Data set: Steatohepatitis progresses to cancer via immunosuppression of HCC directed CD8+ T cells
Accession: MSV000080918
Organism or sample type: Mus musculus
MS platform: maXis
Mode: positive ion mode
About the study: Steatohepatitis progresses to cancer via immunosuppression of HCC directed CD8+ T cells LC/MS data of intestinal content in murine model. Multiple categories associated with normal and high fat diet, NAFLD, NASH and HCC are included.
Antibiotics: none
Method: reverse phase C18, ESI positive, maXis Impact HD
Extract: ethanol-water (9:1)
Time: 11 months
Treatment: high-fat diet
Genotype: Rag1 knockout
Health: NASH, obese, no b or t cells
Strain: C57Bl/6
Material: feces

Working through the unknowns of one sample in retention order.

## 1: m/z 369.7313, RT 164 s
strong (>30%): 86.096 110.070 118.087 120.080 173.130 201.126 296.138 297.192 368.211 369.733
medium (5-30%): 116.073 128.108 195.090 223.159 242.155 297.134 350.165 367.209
By mass alone: 118.087 C5H12NO2+, 86.096 C5H12N+. Often a marker: 86.096 (leucine or isoleucine immonium); isomers are possible.

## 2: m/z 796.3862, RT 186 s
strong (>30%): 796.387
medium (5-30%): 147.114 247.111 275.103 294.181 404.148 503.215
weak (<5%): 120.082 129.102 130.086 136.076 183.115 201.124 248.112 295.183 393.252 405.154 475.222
By mass alone: 120.082 C8H10N+. Often a marker: 120.082 (phenylalanine immonium); isomers are possible.

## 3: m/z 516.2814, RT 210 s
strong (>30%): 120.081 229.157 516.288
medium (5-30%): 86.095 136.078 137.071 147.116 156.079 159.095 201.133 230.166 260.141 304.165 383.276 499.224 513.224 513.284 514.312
By mass alone: 136.078 C8H10NO+. Often a marker: 136.078 (tyrosine immonium); isomers are possible.

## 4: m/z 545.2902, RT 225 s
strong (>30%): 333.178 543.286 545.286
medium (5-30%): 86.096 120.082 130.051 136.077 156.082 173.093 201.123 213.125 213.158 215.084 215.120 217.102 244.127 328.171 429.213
By mass alone: 156.082 C11H10N+, 136.077 C8H10NO+, 120.082 C8H10N+, 86.096 C5H12N+. Often a marker: 136.077 (tyrosine immonium), 120.082 (phenylalanine immonium), 86.096 (leucine or isoleucine immonium); isomers are possible.

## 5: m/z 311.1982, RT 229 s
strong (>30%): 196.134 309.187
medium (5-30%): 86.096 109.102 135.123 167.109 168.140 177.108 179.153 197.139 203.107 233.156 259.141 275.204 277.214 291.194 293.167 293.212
Tentative composition C16H27N2O4+. A better scan would help confirm this.

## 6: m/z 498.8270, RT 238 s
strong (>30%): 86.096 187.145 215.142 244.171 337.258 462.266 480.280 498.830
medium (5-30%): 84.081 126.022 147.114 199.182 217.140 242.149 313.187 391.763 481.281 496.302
By mass alone: 86.096 C5H12N+, 84.081 C5H10N+. Often a marker: 86.096 (leucine or isoleucine immonium); isomers are possible.

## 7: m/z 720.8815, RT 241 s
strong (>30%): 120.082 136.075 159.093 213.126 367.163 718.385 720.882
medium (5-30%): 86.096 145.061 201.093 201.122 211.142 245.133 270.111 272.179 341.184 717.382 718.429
By mass alone: 145.061 C5H9N2O3+, 120.082 C8H10N+, 86.096 C5H12N+. Often a marker: 120.082 (phenylalanine immonium), 86.096 (leucine or isoleucine immonium); isomers are possible.

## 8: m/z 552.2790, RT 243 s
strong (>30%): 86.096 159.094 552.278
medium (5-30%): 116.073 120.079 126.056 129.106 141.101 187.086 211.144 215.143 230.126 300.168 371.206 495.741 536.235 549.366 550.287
By mass alone: 86.096 C5H12N+. Often a marker: 86.096 (leucine or isoleucine immonium); isomers are possible.

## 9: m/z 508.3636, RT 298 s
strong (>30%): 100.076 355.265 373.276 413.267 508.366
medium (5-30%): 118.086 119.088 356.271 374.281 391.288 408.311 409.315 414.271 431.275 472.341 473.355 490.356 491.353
Precursor loses H2O to 490.356, 2 H2O to 472.341. Tentative composition C29H50NO6+.

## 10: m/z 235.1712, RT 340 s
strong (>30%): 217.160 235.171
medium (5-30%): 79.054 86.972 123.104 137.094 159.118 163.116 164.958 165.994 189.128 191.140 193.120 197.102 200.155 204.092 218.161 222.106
Precursor loses H2O to 217.160. Tentative composition C15H23O2+.

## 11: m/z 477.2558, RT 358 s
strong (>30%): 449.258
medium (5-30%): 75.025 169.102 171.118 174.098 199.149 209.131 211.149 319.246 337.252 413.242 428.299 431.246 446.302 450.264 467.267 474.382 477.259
Precursor loses CH2O2 + H2O to 413.242. By mass alone: 171.118 C13H15+, 169.102 C13H13+.

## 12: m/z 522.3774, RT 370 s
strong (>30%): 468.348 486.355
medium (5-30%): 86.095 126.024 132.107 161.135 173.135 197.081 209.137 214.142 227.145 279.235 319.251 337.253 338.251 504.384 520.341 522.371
Precursor loses 2 H2O to 486.355, 3 H2O to 468.348. Tentative composition C30H52NO6+.

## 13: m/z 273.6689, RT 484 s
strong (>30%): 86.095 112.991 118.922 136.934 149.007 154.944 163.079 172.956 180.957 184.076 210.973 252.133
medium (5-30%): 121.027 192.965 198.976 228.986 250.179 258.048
Likely inorganic or metal-containing ion.

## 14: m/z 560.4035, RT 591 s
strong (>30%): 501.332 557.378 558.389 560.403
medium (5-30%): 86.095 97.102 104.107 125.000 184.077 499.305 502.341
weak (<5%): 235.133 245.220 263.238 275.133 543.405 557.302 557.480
Precursor loses C3H9N to 501.332. Tentative composition C28H60NNaO6P+. Another ion of the same compound would help confirm this.

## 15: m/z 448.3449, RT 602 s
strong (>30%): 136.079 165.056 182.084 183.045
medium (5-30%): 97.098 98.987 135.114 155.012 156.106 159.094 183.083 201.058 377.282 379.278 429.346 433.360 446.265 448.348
Tentative composition C27H46NO4+. Much of the strong signal is not assigned to this ion.

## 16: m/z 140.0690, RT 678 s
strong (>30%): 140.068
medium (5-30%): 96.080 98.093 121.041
Tentative composition C5H11NNaO2+. Another ion of the same compound would help confirm this.

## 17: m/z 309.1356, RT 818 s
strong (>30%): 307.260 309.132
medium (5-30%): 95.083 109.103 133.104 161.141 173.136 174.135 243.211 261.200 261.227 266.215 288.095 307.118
Precursor loses C6H8O6 to 133.104. By mass alone: 174.135 C6H16N5O+, 161.141 C6H17N4O+, 109.103 C8H13+.
